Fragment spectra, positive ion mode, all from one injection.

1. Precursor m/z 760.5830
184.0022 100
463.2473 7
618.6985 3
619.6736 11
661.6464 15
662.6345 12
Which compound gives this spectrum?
Ion formula probably C42H83NO8P+. A better scan would help confirm this. Elutes at 61.0 min.

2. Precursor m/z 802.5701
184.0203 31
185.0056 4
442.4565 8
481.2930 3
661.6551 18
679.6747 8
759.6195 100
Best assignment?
Ion formula probably C45H82NNaO7P+. Another ion of the same compound would help confirm this. Much of the strong signal is not assigned to this ion. Elutes at 61.1 min.

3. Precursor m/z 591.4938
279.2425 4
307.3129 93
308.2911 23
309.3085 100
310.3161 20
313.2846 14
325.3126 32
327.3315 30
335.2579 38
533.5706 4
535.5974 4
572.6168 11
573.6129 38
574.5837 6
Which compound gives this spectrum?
Composition C35H68NaO5+; not identified further. A better scan would help confirm this. Elutes at 61.1 min.

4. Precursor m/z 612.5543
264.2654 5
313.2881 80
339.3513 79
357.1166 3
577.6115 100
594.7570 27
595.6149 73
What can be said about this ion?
Ion formula probably C37H74NO5+. A better scan would help confirm this. Much of the strong signal is not assigned to this ion. Elutes at 61.1 min.

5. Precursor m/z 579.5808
95.0856 7 C7H11+
97.1012 3
109.1013 5 C8H13+
282.2802 5 C18H36NO+
295.3119 16 C19H39N2+
296.2955 100 C19H38NO+
297.2987 4
309.3275 16 C20H41N2+
310.3110 99 C20H40NO+
311.3146 4
313.3220 12 C19H41N2O+
324.3267 4 C21H42NO+
327.3378 12 C20H43N2O+
Best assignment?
Likely N-[2-(heptadecanoylamino)ethyl]octadecanamide, CCCCCCCCCCCCCCCCCC(=O)NCCNC(=O)CCCCCCCCCCCCCCCC or a close isomer (C37H74N2O2, [M+H]+). Likely class: Fatty Acyls. Elutes at 61.1 min.
Ranked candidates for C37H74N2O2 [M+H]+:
N-[2-(heptadecanoylamino)ethyl]octadecanamide, CCCCCCCCCCCCCCCCCC(=O)NCCNC(=O)CCCCCCCCCCCCCCCC (74%)
none of these (26%)

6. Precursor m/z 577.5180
95.0856 20 C7H11+
97.1013 10 C7H13+
109.1014 16 C8H13+
111.1171 5 C8H15+
121.1016 7 C9H13+
123.1172 9 C9H15+
135.1174 7 C10H15+
137.1330 5 C10H17+
239.2379 11 C16H31O+
247.2431 6 C18H31+
265.2535 16 C18H33O+
295.3118 5
296.2957 12
309.3278 5
310.3115 11
313.3224 10
327.3381 9
577.5205 100 C37H69O4+ (precursor)
Which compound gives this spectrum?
Likely formula C37H70O5 ([M+H-H2O]+, ion C37H69O4+). Likely class: Glycerolipids. Elutes at 61.2 min.

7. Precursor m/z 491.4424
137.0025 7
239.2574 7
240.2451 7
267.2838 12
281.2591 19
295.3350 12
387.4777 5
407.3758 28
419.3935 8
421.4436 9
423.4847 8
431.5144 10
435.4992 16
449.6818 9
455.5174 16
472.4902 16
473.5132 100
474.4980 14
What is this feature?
Ion formula probably C30H60NaO3+. Another ion of the same compound would help confirm this. Elutes at 61.2 min.

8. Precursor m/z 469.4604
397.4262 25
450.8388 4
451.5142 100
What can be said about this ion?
Ion formula probably C30H61O3+. A better scan would help confirm this. Much of the strong signal is not assigned to this ion. Elutes at 61.2 min.

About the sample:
Organism: Homo sapiens
MS platform: LTQ Orbitrap Velos
Study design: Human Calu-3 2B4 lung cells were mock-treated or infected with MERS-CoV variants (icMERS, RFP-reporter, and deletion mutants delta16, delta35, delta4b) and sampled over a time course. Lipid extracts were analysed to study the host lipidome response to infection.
Time: 24 hours
Treatment: MERS-CoV delta35 mutant infection
Material: Calu-3 2B4 cells
Method: lipidomics, positive mode
Study: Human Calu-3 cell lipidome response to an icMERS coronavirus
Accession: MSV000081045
